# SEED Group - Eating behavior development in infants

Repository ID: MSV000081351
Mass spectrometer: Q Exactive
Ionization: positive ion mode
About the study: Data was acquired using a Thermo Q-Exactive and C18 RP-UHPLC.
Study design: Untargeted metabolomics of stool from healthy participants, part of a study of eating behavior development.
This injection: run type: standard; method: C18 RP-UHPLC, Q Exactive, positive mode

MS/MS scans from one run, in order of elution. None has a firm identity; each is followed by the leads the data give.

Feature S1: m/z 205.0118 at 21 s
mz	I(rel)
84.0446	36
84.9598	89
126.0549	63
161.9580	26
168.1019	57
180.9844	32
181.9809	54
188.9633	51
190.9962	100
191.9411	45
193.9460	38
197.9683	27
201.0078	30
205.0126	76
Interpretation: Low-mass fragments fit 126.0549 C6H8NO2+.

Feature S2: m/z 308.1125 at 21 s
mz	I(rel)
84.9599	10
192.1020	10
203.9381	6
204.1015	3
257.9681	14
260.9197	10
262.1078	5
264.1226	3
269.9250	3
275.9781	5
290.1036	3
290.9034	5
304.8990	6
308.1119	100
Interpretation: Losses from the precursor: CO2 to 264.1226, CH2O2 to 262.1078.

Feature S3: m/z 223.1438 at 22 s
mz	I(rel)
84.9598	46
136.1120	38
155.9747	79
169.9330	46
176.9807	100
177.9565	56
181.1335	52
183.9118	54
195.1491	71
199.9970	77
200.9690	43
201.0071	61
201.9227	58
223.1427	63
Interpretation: Best ion formula, uncertain: C12H19N2O2+. A better scan would help confirm this. Some main peaks are unassigned, so the spectrum may be mixed.

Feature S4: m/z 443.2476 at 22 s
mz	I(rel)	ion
55.9618	4
65.0094	4
73.0286	94	C3H5O2+
74.0278	5
89.0597	100	C4H9O2+
90.9227	5
133.0858	42	C6H13O3+
203.1794	7	C15H23+
205.8515	5
233.0803	6	C13H13O4+
287.1802	5
391.9065	6
Interpretation: C19H39O11+; most likely C19H38O11 as [M+H]+. No structure assigned. Confidence 0.75.
Ranked candidates for C19H38O11 [M+H]+: O=COCCOCCOCCOCCOCCOCCOCCOCCOCCO (in silico) 17% | O=C(O)CCOCCOCCOCCOCCOCCOCCOCCOCCO 5% | not listed 78%

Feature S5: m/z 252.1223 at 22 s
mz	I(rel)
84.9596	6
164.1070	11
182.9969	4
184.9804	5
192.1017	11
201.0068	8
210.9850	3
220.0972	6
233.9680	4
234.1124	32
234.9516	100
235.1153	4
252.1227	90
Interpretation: Best ion formula, uncertain: C13H18NO4+.

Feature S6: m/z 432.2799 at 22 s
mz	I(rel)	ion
87.0439	4	C4H7O2+
89.0597	100	C4H9O2+ (piece *CCOCCO)
133.0860	73	C6H13O3+ (piece *CCOCCOCCO)
177.1118	14	C8H17O4+ (piece *CCOCCOCCOCCO)
414.8652	5
415.2541	4	C18H39O10+ loss of NH3
Interpretation: [M+NH4]+ of C18H38O10, probably Nonaethylene glycol, OCCOCCOCCOCCOCCOCCOCCOCCOCCO. Class: Organooxygen compounds. Confidence 0.87.
Ranked candidates for C18H38O10 [M+NH4]+: Nonaethylene glycol, OCCOCCOCCOCCOCCOCCOCCOCCOCCO 87% | not listed 13%

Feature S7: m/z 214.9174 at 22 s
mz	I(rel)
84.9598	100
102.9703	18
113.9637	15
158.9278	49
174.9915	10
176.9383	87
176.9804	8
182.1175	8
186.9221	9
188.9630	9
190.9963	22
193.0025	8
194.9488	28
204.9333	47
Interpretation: Reads as inorganic or metal-containing ion. Confidence 0.80.

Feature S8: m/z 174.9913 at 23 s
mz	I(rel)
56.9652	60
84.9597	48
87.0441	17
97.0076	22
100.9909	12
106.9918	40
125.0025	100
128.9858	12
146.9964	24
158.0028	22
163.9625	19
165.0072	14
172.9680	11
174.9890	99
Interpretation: Likely calcium adduct ion: CaC4H7O5+. Confidence 0.75.
